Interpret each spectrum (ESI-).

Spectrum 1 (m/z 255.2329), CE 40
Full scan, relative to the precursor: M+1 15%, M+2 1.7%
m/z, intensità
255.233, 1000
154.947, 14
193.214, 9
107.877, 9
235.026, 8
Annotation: Tentative composition C16H31O2-. Elutes at 5.9 min.

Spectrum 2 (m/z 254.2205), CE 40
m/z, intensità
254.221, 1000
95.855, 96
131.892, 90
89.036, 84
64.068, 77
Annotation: Tentative composition C16H29O2-. The selected precursor is its M+1 isotope peak. Elutes at 5.9 min.

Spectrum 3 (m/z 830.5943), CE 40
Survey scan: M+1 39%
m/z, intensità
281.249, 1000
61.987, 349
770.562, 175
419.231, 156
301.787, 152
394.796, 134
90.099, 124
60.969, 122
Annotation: Composition C45H85NO10P-; not identified further. A better scan would help confirm this. Elutes at 5.9 min.
Fragment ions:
- 419.231 = C23H33NO6-•
- 281.249 = C18H33O2-

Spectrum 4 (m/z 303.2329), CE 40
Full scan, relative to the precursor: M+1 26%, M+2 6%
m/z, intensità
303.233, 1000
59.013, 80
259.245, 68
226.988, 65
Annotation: Likely formula C20H32O2 ([M-H]-, ion C20H31O2-). Elutes at 5.9 min.

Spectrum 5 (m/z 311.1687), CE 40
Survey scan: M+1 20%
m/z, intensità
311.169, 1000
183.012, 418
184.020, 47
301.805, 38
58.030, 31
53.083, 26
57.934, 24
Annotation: Tentative composition C17H27O3S-. Elutes at 5.9 min.
Possible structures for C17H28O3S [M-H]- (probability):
- 0.06 4-undecan-3-ylbenzenesulfonic acid, CCCCCCCCC(CC)c1ccc(S(=O)(=O)O)cc1
- 0.06 C11-LAS, CCCCCCC(CCCC)c1ccc(S(=O)(=O)O)cc1
- 0.06 4-undecan-2-ylbenzenesulfonic acid, CCCCCCCCCC(C)c1ccc(S(=O)(=O)O)cc1
- 0.03 4-undecan-4-ylbenzenesulfonic acid, CCCCCCCC(CCC)c1ccc(S(=O)(=O)O)cc1 (in silico)
- 0.03 4-undecan-6-ylbenzenesulfonic acid, CCCCCC(CCCCC)c1ccc(S(=O)(=O)O)cc1
- 0.76 none of these
Fragment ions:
- 311.169 = C17H27O3S- (precursor)
- 184.020 = C8H8O3S-•
- 183.012 = C8H7O3S-

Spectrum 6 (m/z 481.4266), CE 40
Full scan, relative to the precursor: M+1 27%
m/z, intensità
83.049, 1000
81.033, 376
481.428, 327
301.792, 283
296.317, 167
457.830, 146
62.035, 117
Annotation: Candidate ion formulas, none certain: C24H58N4O3P- 0.17. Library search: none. Elutes at 5.9 min.

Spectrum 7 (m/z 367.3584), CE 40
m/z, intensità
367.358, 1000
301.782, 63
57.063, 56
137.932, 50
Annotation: Tentative composition C24H47O2-. The spectrum may be mixed. Elutes at 5.9 min.

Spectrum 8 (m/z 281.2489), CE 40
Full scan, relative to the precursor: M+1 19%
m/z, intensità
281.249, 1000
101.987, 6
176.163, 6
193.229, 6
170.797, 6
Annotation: Tentative composition C18H33O2-. May be an in-source fragment. Elutes at 5.9 min.

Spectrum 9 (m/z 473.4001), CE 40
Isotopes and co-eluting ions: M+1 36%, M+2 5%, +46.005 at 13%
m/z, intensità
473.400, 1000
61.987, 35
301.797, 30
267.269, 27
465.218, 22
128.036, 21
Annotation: Tentative composition C31H53O3-. Elutes at 5.9 min.

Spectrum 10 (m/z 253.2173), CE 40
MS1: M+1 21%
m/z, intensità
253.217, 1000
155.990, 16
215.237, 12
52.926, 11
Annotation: Tentative composition C16H29O2-. Elutes at 5.9 min.

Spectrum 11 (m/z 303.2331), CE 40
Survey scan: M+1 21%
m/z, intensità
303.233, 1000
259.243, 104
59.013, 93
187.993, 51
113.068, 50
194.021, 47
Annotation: Likely formula C20H32O2 ([M-H]-, ion C20H31O2-). Elutes at 6.0 min.

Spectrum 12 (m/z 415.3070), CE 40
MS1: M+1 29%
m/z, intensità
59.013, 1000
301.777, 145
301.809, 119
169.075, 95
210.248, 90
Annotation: Tentative composition C23H43O6-. A better scan would help confirm this. Elutes at 6.0 min.

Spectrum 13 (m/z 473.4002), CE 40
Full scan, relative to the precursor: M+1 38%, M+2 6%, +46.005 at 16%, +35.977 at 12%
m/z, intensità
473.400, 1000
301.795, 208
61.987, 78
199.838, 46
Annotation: Tentative composition C31H53O3-. Elutes at 6.0 min.

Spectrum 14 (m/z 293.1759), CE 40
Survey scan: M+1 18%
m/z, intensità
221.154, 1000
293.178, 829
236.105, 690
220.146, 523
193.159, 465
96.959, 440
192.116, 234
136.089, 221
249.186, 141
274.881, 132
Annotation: Precursor loses CO2 to 249.186. Candidate ion formulas, none certain: C17H25O4- 0.92. Under C17H25O4-: peaks explained: 249.186 C16H25O2-, 221.154 C14H21O2-, 193.159 C13H21O-. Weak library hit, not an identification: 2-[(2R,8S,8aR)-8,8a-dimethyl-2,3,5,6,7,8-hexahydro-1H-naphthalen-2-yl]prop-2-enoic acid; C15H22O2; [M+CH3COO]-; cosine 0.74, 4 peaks. Elutes at 6.0 min.

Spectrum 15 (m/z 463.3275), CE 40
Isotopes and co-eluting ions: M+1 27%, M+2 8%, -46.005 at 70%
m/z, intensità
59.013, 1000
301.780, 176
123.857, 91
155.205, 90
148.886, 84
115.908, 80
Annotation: Tentative composition C24H47O8-. Elutes at 6.0 min.

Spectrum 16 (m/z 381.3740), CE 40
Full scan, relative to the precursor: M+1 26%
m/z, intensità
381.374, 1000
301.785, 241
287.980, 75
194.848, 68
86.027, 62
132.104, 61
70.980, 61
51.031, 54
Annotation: Tentative composition C25H49O2-. Elutes at 6.0 min.

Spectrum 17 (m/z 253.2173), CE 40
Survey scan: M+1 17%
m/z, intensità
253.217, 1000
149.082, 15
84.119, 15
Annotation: Tentative composition C16H29O2-. A better scan would help confirm this. Elutes at 6.0 min.

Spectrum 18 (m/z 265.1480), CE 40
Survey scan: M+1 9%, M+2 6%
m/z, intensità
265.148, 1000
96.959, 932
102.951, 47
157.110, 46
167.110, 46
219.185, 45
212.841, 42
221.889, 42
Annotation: Tentative composition C12H25O4S-. Elutes at 6.0 min.

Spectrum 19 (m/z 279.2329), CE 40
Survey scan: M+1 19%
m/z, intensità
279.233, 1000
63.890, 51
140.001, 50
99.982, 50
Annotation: Tentative composition C18H31O2-. Elutes at 6.0 min.

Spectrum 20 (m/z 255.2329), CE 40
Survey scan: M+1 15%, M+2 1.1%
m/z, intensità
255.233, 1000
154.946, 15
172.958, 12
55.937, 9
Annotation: Tentative composition C16H31O2-. Elutes at 6.0 min.

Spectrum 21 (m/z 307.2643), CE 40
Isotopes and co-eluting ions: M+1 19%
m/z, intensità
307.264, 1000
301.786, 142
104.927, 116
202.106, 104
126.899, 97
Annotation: Tentative composition C20H35O2-. May be an in-source fragment. Elutes at 6.0 min.

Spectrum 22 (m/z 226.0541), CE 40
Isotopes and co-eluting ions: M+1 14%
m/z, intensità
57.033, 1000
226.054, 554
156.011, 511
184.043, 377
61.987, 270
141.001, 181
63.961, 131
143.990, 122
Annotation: Composition C10H12NO3S-; not identified further. A better scan would help confirm this. Elutes at 6.0 min.

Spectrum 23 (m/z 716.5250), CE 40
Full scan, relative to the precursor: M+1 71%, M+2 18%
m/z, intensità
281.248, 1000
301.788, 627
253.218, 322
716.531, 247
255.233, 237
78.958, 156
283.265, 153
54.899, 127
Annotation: Likely formula C39H76NO8P ([M-H]-, ion C39H75NO8P-). Class: Glycerophospholipids. Elutes at 6.0 min.
Fragment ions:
- 716.531 = C39H75NO8P- (precursor)
- 281.248 = C18H33O2-
- 255.233 = C16H31O2-
- 253.218 = C16H29O2-

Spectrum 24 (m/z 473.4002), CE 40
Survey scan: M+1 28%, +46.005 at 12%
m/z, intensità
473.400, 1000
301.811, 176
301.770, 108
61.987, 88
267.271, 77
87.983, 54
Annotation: Tentative composition C31H53O3-. A better scan would help confirm this. Elutes at 6.1 min.

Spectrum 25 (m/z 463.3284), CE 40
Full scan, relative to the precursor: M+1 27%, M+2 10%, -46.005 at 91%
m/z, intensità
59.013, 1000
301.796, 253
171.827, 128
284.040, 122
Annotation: Tentative composition C24H47O8-. A better scan would help confirm this. Elutes at 6.1 min.

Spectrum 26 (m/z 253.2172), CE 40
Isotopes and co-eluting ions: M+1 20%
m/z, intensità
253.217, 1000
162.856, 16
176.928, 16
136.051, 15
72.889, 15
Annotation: Tentative composition C16H29O2-. May be an in-source fragment. Elutes at 6.1 min.

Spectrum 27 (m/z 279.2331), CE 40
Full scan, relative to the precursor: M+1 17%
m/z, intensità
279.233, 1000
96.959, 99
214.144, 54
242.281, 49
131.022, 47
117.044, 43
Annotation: Tentative composition C18H31O2-. May be an in-source fragment. Elutes at 6.1 min.

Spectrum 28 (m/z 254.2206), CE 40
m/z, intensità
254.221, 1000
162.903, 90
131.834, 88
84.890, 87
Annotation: Tentative composition C16H29O2-. The selected precursor is its M+1 isotope peak. Elutes at 6.1 min.

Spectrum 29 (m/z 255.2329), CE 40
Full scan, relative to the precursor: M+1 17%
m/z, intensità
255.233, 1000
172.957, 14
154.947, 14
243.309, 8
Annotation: Tentative composition C16H31O2-. Elutes at 6.1 min.

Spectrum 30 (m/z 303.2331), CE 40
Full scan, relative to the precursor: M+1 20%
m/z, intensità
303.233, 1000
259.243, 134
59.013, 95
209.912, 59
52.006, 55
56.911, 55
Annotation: Likely formula C20H32O2 ([M-H]-, ion C20H31O2-). Elutes at 6.1 min.

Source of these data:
MS platform: Thermo Q Exactive HF hybrid Orbitrap
Sample metadata: run type: blank
Data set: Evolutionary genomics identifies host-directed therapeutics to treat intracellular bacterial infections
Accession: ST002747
